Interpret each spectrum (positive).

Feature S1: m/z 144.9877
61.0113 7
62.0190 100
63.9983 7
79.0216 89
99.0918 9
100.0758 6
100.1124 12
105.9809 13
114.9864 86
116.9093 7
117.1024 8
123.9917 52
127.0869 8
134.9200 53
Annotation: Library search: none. No formula scored well. It comes off at 0.8 min.

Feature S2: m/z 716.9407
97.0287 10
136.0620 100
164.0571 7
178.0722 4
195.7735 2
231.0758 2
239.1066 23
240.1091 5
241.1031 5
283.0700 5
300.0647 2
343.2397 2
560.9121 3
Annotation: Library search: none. No formula scored well. It comes off at 0.9 min.

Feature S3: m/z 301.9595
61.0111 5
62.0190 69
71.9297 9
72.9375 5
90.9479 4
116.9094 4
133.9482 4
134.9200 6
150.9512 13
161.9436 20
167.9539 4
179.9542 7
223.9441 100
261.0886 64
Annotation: Likely inorganic or metal-containing ion. Estimated probability 0.80. It comes off at 1.2 min.

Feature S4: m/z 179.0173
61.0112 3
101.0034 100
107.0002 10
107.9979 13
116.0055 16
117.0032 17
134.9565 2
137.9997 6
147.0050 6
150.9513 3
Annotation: Ion formula probably C4H12NaO2S2+. Estimated probability 0.86. It comes off at 1.5 min.
Fragment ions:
  101.0034: C2H6NaOS+ (loss of C2H6OS)

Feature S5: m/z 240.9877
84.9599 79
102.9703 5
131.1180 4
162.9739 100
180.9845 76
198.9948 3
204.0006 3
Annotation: Likely inorganic or metal-containing ion. Estimated probability 0.80. It comes off at 1.8 min.

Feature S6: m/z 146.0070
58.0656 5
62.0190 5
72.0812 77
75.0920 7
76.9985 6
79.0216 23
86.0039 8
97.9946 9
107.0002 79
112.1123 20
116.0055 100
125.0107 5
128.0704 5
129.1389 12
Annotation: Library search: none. No formula scored well. It comes off at 2.0 min.

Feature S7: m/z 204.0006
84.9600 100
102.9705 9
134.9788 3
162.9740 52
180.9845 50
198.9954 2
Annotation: Likely inorganic or metal-containing ion. Estimated probability 0.80. It comes off at 2.6 min.

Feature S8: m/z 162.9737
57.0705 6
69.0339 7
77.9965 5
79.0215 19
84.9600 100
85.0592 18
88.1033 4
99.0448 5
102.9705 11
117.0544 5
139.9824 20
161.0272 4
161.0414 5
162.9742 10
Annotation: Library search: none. No formula scored well. It comes off at 3.5 min.

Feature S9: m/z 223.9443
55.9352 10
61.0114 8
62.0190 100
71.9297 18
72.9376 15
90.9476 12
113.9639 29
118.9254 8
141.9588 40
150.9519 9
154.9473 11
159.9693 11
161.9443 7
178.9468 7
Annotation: Likely inorganic or metal-containing ion. Estimated probability 0.80. It comes off at 4.0 min.

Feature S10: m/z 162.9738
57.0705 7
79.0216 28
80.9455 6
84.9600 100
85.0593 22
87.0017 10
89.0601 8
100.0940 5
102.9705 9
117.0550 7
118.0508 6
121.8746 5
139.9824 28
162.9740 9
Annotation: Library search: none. No formula scored well. It comes off at 4.0 min.

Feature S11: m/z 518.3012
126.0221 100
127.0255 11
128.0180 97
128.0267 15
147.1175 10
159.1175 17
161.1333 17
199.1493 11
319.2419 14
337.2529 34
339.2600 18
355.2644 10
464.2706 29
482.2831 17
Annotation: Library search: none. No formula scored well. Neutral losses: 3 H2O to 464.2706. It comes off at 8.0 min.

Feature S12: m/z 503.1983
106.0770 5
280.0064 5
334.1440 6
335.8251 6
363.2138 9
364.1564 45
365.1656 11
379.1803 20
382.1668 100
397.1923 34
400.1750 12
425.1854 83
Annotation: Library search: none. Tentative formulas, best first: C27H32N2NaO4S+, score 0.19. It comes off at 10.5 min.

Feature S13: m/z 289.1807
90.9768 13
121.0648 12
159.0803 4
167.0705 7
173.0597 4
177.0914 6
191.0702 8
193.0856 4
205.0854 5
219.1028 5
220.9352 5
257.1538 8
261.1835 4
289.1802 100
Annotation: Ion formula probably C18H25O3+. Estimated probability 0.88. It comes off at 10.8 min.
Fragment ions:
  289.1802: C18H25O3+ precursor
  257.1538: C17H21O2+ (loss of CH4O)
  219.1028: C13H15O3+ (loss of C5H10)
  205.0854: C12H13O3+ (loss of C6H12)
  193.0856: C11H13O3+ (loss of C7H12)
  191.0702: C11H11O3+ (loss of C7H14)
  177.0914: C11H13O2+
  173.0597: C11H9O2+
  167.0705: C9H11O3+
  159.0803: C11H11O+
  121.0648: C8H9O+

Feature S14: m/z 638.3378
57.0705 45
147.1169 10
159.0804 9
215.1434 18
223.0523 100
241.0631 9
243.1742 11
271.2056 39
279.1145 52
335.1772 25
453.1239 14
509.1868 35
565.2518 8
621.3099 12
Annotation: Tentatively CC(C)(C)c1ccc(OP2OCC3(CO2)COP(=O)(Oc2ccc(C(C)(C)C)cc2C(C)(C)C)OC3)c(C(C)(C)C)c1 (C33H50O7P2, [M+NH4]+). Estimated probability 0.53. It comes off at 12.4 min.
Fragment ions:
  621.3099: C33H51O7P2+ (loss of NH3)
  509.1868: C25H35O7P2+
  453.1239: C21H27O7P2+
  335.1772: C19H28O3P+
  279.1145: C15H20O3P+
  271.2056: C19H27O+
  243.1742: C17H23O+
  241.0631: C11H14O4P+
  223.0523: C11H12O3P+
  215.1434: C15H19O+
  159.0804: C11H11O+
  147.1169: C11H15+
  57.0705: C4H9+
Possible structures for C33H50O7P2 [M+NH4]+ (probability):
  CC(C)(C)c1ccc(OP2OCC3(CO2)COP(=O)(Oc2ccc(C(C)(C)C)cc2C(C)(C)C)OC3)c(C(C)(C)C)c1 (53%)
  none of these (47%)

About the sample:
Source: Mus musculus
Instrument: Q Exactive
Preparation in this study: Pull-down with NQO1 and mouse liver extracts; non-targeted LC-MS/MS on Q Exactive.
Material: liver extract
Dataset: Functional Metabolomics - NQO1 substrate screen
